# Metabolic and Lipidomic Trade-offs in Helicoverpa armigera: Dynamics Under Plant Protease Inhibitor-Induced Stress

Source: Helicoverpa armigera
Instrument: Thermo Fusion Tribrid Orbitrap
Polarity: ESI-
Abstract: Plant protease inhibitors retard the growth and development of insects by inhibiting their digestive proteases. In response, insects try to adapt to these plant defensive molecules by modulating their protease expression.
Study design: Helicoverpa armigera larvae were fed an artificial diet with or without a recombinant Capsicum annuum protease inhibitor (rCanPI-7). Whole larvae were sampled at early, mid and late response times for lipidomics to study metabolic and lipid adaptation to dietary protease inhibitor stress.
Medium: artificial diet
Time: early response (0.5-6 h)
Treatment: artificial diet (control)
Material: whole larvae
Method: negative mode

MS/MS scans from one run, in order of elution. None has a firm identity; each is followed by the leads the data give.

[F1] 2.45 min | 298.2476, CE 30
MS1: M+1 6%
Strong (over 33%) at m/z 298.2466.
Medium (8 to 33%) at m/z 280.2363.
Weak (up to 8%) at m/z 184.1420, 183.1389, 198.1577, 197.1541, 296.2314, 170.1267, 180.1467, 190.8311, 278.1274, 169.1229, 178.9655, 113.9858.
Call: The ion is C18H33O3-. The selected precursor is its M+1 isotope peak.

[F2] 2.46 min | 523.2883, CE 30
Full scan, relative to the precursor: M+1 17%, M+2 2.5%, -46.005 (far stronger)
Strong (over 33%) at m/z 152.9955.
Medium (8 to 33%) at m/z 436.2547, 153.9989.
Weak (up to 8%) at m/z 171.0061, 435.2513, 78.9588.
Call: The ion is C24H45NO9P-. Likely class: Glycerophospholipids. The selected precursor is its M+1 isotope peak. (p = 0.98)

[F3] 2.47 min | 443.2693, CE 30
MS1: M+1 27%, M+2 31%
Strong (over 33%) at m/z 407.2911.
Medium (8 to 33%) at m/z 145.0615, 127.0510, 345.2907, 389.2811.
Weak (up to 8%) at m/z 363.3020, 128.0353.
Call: Fragments: 407.2911 C23H39N2O4-, 145.0615 C5H9N2O3-, 127.0510 C5H7N2O2-. Probably FA 18:2 amide of glutamine, C23H40N2O4, as [M+Cl]-. (p = 0.72)

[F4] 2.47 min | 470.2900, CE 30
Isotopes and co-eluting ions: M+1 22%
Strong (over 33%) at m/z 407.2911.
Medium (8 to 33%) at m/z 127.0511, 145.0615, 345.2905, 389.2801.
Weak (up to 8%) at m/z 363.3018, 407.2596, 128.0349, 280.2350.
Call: No annotation.

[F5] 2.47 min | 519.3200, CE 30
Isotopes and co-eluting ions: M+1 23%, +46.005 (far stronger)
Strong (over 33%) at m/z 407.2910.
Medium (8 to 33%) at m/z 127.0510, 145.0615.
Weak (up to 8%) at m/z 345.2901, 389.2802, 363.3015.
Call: Tentative formulas, best first: C25H48N2O7P- (score 0.56, explains 79%); C27H43N4O6- (score 0.12, explains 82%). If right, neutral C25H49N2O7P, [M-H]-. If C25H48N2O7P-: peaks explained: 345.2901 C22H37N2O-, 145.0615 C5H9N2O3-, 127.0510 C5H7N2O2-.

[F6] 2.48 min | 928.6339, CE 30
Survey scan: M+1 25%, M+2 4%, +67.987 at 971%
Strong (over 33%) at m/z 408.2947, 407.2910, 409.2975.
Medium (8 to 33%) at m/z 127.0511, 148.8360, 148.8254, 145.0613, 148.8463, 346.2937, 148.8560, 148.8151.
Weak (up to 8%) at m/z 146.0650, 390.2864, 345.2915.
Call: Unassigned.

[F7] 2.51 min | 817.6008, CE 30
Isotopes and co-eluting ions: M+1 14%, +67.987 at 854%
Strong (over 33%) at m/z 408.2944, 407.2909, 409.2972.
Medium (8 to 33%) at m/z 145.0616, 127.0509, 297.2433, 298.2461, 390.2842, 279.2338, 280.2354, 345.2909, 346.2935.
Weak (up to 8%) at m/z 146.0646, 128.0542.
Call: Possibly a dimer of the ion at 408.2944.

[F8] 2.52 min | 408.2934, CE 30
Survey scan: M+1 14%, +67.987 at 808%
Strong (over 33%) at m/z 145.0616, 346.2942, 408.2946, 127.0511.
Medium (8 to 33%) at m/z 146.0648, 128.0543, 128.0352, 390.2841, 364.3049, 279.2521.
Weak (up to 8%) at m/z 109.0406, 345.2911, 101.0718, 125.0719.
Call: Probably FA 18:2 amide of glutamine, C23H40N2O4, as [M-H]-. The selected precursor is its M+1 isotope peak. (p = 0.78)

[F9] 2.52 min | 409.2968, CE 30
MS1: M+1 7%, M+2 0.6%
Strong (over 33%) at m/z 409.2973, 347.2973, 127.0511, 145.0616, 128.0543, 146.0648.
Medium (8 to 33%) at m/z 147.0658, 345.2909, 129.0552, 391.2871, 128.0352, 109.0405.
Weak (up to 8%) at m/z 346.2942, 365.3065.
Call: Precursor loses H2O to 391.2871.

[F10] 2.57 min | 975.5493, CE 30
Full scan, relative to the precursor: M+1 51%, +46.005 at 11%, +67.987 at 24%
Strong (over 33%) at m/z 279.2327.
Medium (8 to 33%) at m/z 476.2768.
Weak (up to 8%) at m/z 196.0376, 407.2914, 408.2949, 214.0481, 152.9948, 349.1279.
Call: Ion formula probably C46H86N2NaO14P2-. Another ion of the same compound would help confirm this. (p = 0.79)

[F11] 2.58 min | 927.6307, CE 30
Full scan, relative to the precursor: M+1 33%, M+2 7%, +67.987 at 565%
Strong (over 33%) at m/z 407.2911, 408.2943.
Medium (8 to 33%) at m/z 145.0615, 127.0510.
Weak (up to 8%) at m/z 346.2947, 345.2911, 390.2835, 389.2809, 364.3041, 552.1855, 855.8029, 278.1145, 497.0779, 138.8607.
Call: No annotation.

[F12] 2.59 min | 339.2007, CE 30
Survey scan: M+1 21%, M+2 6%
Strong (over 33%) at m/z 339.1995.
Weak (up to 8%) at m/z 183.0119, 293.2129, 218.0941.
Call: Main product ions: 293.2129 C18H29O3-, 183.0119 C8H7O3S-. Ion C19H31O3S-, likely [M-H]- of C19H32O3S; structure open. (p = 0.74).
Ranked candidates for C19H32O3S [M-H]-: 0.14 4-tridecan-3-ylbenzenesulfonic acid, CCCCCCCCCCC(CC)c1ccc(S(=O)(=O)O)cc1; 0.03 4-(5-methyldodecan-3-yl)benzenesulfonic acid, CCCCCCCC(C)CC(CC)c1ccc(S(=O)(=O)O)cc1; 0.83 other

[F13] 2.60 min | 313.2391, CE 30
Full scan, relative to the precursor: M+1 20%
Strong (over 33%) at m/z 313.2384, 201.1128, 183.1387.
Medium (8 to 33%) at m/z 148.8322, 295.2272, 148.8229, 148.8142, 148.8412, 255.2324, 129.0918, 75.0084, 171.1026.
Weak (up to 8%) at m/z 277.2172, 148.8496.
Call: Fragment formulas: 295.2272 C18H31O3-, 201.1128 C10H17O4-, 183.1387 C11H19O2-. Ion C18H33O4-, likely [M-H]- of C18H34O4; structure open. Likely class: Fatty Acyls. (p = 0.97)

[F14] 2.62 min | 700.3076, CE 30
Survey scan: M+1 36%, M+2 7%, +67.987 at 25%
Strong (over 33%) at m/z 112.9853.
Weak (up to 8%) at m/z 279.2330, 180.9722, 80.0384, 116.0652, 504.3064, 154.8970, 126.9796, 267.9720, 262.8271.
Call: No annotation.

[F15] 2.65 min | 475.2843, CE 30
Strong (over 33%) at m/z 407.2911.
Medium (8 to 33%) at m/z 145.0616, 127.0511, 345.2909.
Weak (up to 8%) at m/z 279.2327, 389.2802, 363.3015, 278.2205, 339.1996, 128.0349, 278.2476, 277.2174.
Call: Tentative formulas, best first: C23H43N2O6S- (score 0.13, explains 97%).

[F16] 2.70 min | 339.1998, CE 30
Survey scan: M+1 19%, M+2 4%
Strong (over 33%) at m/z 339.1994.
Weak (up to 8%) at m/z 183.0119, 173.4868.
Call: Ion formula probably C19H31O3S-. This scan alone may not settle the call. (p = 0.81).
Ranked candidates for C19H32O3S [M-H]-: 0.10 4-tridecan-3-ylbenzenesulfonic acid, CCCCCCCCCCC(CC)c1ccc(S(=O)(=O)O)cc1; 0.90 other

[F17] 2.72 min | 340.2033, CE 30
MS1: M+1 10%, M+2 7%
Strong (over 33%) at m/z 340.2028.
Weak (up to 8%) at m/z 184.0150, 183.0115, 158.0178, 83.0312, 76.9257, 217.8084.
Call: Ion formula probably C19H31O3S-. The selected precursor is its M+1 isotope peak.

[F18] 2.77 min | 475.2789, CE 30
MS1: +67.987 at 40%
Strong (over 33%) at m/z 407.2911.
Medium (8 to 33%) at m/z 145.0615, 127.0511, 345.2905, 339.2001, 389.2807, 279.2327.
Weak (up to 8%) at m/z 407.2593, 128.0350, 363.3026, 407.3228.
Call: No annotation.

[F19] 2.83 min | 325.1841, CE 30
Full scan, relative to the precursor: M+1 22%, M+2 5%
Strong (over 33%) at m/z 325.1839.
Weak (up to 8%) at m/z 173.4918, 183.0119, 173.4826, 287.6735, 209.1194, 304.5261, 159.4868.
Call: Ion formula probably C18H29O3S-. This scan alone may not settle the call.

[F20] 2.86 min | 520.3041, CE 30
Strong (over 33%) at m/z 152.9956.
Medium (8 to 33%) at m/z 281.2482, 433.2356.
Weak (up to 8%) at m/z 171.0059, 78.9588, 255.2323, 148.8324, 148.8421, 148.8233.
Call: Fragment formulas: 433.2356 C21H38O7P-, 281.2482 C18H33O2-, 152.9956 C3H6O5P-. Ion C25H47NO8P-, likely [M-H]- of C25H48NO8P; structure open. Likely class: Glycerophospholipids. (p = 0.78) The spectrum may be mixed.
Ranked candidates for C25H48NO8P [M-H]-: 0.30 CCCCCCCCC=CCCCCCCCC(=O)OCC(O)COP(=O)(O)OCCNC(C)=O; 0.15 CCCCCCCCC=CCCCCCCCC(=O)NCCOP(=O)(O)OCC(O)COC(C)=O; 0.55 other

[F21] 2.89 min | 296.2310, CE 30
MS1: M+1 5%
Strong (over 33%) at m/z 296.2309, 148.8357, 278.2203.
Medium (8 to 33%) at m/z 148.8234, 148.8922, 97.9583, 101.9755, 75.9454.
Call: Ion formula probably C18H31O3-. The selected precursor is its M+1 isotope peak.

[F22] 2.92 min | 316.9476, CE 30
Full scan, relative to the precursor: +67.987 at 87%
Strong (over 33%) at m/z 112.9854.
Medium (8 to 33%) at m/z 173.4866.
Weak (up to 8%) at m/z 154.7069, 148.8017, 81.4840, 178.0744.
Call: Likely inorganic or metal-containing ion. This scan alone may not settle the call. (p = 0.78)

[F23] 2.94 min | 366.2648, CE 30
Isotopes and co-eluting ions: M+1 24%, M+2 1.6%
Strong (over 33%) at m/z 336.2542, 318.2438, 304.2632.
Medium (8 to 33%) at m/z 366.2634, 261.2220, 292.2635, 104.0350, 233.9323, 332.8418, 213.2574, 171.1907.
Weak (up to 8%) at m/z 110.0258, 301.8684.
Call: Main product ions: 336.2542 C20H34NO3-, 318.2438 C20H32NO2-, 304.2632 C20H34NO-, 261.2220 C18H29O-. Tentatively the lipid FA 18:2 amide of serine (C21H37NO4, [M-H]-). (p = 0.65)

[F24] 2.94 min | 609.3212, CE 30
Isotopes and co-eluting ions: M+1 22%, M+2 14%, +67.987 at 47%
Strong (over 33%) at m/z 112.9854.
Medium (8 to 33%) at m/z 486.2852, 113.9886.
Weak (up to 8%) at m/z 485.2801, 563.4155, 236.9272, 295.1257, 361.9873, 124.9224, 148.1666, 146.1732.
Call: Tentative formulas, best first: C23H53N4O10S2- (score 0.39, explains 73%).

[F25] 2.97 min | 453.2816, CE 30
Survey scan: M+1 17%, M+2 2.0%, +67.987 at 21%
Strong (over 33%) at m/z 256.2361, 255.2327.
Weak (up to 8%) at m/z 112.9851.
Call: The ion is C21H43NO7P-. The selected precursor is its M+1 isotope peak.

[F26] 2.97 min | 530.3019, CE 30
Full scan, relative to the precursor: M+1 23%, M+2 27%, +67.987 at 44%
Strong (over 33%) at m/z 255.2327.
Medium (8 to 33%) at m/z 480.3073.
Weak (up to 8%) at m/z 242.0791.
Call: Probably LPC 16:0, C24H50NO7P, as [M+Cl]-. (p = 0.78)

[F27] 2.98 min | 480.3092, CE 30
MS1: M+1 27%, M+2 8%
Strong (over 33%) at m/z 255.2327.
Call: Ion formula probably C25H42N3O6-. (p = 0.68).
Ranked candidates for C25H43N3O6 [M-H]-: 0.46 P-Ara-C, CCCCCCCCCCCCCCCC(=O)OCC1OC(n2ccc(N)nc2=O)C(O)C1O; 0.54 other

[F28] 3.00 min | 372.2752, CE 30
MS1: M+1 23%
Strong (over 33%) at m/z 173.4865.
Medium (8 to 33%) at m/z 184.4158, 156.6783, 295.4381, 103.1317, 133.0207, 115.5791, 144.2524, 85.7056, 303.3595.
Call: Ion formula probably C20H38NO5-. Much of the strong signal is not assigned to this ion.

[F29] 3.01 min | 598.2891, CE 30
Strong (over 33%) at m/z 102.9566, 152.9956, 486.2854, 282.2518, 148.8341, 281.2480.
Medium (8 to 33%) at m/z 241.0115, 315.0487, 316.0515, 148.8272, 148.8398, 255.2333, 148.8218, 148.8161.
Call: Ion formula probably C25H51ClNNaO9P-. Another ion of the same compound would help confirm this. The spectrum may be mixed.
